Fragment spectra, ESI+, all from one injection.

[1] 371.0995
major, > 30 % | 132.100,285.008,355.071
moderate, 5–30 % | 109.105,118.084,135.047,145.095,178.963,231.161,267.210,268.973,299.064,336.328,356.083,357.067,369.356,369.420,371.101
Likely siloxane background ion. A better scan would help confirm this. Eluted at 627 s.

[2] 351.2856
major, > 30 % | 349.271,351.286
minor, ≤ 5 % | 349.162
Best ion formula, uncertain: C20H40NaO3+. This ion alone may not settle the call. Eluted at 632 s.

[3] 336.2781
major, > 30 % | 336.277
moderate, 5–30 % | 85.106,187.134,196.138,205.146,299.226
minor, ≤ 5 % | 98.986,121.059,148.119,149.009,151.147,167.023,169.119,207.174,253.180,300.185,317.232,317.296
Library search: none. Formula: undetermined. Eluted at 606 s.

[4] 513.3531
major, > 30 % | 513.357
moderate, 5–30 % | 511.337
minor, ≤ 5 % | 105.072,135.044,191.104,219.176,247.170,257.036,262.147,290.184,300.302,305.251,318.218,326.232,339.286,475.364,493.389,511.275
Best ion formula, uncertain: C30H50NaO5+. Eluted at 629 s.

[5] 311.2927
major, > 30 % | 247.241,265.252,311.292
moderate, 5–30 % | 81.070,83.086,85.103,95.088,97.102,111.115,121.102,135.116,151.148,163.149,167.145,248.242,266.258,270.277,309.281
C20H39O2+; most likely C20H38O2 as [M+H]+. No structure assigned. Eluted at 615 s.
Peaks: 81.070: C6H9+; 83.086: C6H11+; 97.102: C7H13+; 121.102: C9H13+; 135.116: C10H15+; 151.148: C11H19+; 163.149: C12H19+; 247.241: C18H31+ (C2H8O2 lost); 265.252: C18H33O+ (C2H6O lost); 311.292: precursor

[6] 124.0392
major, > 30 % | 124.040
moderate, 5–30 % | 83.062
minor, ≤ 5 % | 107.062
Best ion formula, uncertain: C6H6NO2+. Eluted at 629 s.

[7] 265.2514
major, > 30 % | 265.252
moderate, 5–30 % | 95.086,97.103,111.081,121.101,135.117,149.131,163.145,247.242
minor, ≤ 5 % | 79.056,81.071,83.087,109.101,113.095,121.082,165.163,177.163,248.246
Ion formula C18H33O+; adduct and structure open. Eluted at 620 s.
Peaks: 83.087: C6H11+; 95.086: C7H11+; 109.101: C8H13+; 111.081: C7H11O+; 113.095: C7H13O+; 121.101: C9H13+; 135.117: C10H15+; 149.131: C11H17+; 165.163: C12H21+; 177.163: C13H21+ (C5H12O lost); 247.242: C18H31+ (H2O lost); 265.252: precursor

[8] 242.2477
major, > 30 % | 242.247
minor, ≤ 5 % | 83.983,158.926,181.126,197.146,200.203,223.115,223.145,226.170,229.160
Best ion formula, uncertain: C15H32NO+. A better scan would help confirm this. Eluted at 609 s.

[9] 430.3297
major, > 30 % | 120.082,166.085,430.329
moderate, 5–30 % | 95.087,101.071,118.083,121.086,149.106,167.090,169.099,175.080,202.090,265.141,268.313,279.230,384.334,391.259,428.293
C27H44NO3+; most likely C27H43NO3 as [M+H]+. No structure assigned. A better scan would help confirm this. Eluted at 629 s.
Peaks: 166.085: C9H12NO2+; 279.230: C18H31O2+; 430.329: precursor

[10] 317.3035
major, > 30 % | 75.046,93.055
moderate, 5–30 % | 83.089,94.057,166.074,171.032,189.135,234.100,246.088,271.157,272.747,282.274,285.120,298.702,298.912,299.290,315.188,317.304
C19H41O3+; most likely C19H40O3 as [M+H]+. No structure assigned. Eluted at 605 s.

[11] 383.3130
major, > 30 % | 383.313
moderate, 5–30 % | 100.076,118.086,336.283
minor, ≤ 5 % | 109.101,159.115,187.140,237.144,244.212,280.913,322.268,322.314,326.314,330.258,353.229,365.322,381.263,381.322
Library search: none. Formula: undetermined. Fragments with one fitting formula: 118.086 C5H12NO2+, 109.101 C8H13+. Eluted at 608 s.

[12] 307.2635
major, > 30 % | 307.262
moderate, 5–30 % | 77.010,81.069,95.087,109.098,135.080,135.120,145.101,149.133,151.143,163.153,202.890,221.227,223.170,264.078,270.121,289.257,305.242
Ion formula C20H35O2+; adduct and structure open. Eluted at 606 s.

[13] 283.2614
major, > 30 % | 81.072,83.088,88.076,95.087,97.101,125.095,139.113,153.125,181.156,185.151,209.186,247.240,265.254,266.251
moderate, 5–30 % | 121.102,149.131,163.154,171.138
Ion formula C18H35O2+; adduct and structure open. Some main peaks are unassigned, so the spectrum may be mixed. Eluted at 628 s.

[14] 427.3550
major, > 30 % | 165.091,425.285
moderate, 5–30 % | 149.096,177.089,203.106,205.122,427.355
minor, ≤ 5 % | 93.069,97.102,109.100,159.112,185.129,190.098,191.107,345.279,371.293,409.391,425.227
Best ion formula, uncertain: C29H47O2+. Some main peaks are unassigned, so the spectrum may be mixed. Eluted at 605 s.

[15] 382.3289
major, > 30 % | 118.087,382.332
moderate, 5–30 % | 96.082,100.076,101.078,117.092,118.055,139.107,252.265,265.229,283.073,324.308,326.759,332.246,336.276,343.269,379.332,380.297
Ion formula C23H44NO3+; adduct and structure open. A better scan would help confirm this. Some main peaks are unassigned, so the spectrum may be mixed. Eluted at 611 s.

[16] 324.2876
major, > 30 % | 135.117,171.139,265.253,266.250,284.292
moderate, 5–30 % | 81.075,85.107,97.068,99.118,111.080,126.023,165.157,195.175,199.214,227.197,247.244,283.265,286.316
Best ion formula, uncertain: C20H38NO2+. Eluted at 629 s.

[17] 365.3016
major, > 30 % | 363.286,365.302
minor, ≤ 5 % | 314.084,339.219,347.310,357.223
Ion formula C21H42NaO3+; adduct and structure open. This ion alone may not settle the call. Eluted at 625 s.

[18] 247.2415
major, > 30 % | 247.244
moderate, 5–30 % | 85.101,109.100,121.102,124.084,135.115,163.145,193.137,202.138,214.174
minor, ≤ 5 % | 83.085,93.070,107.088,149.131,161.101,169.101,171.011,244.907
Best ion formula, uncertain: C18H31+. Eluted at 619 s.

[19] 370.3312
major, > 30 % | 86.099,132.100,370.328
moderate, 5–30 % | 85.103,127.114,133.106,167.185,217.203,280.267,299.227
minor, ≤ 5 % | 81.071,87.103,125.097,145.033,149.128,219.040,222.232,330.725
Ion formula C22H44NO3+; adduct and structure open. A better scan would help confirm this. Some main peaks are unassigned, so the spectrum may be mixed. Eluted at 613 s.

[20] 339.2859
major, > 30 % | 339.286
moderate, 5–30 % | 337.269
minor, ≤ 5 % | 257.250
Best ion formula, uncertain: C21H39O3+. A better scan would help confirm this. Eluted at 614 s.

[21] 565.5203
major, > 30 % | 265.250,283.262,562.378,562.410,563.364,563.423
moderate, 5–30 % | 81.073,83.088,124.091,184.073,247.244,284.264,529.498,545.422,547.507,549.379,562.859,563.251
Best ion formula, uncertain: C36H69O4+. Some main peaks are unassigned, so the spectrum may be mixed. Eluted at 628 s.

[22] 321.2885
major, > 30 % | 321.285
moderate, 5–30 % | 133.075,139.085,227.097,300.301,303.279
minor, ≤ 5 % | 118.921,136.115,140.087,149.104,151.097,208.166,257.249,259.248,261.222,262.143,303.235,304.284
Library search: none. Formula: undetermined. Neutral losses: H2O to 303.279. Eluted at 612 s.

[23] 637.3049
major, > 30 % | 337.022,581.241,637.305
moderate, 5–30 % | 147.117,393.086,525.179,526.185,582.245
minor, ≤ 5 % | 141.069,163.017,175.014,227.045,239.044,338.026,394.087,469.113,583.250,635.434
Best ion formula, uncertain: C33H51O8P2+. Eluted at 613 s.
Peaks: 147.117: C11H15+; 239.044: C4H17O7P2+; 393.086: C15H23O8P2+; 469.113: C21H27O8P2+; 525.179: C25H35O8P2+; 581.241: C29H43O8P2+ (C4H8 lost); 637.305: precursor
Possible structures for C33H50O8P2 [M+H]+ (probability): 47% CC(C)(C)c1ccc(OP2(=O)OCC3(CO2)COP(=O)(Oc2ccc(C(C)(C)C)cc2C(C)(C)C)OC3)c(C(C)(C)C)c1; 53% none of these

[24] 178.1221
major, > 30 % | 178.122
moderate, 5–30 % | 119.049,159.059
Ion formula C11H16NO+; adduct and structure open. A better scan would help confirm this. Eluted at 630 s.
Peaks: 119.049: C8H7O+ (C3H9N lost); 178.122: precursor

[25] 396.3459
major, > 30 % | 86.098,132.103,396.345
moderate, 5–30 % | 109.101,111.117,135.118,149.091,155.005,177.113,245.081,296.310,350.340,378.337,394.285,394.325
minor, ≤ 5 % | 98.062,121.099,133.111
C24H46NO3+; most likely C24H45NO3 as [M+H]+. No structure assigned. A better scan would help confirm this. Eluted at 627 s.
Peaks: 109.101: C8H13+; 111.117: C8H15+; 132.103: C6H14NO2+; 350.340: C23H44NO+ (CH2O2 lost); 378.337: C24H44NO2+ (H2O lost); 396.345: precursor

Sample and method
Species: Mus musculus
Mass spectrometer: maXis
Run details: material: feces; health: NASH driven HCC, TGFbrko; method: reverse phase C18, ESI positive, maXis Impact HD; extract: ethanol-water (9:1); antibiotics: none; time: 5 months; treatment: high-fat diet; strain: FVB
Study: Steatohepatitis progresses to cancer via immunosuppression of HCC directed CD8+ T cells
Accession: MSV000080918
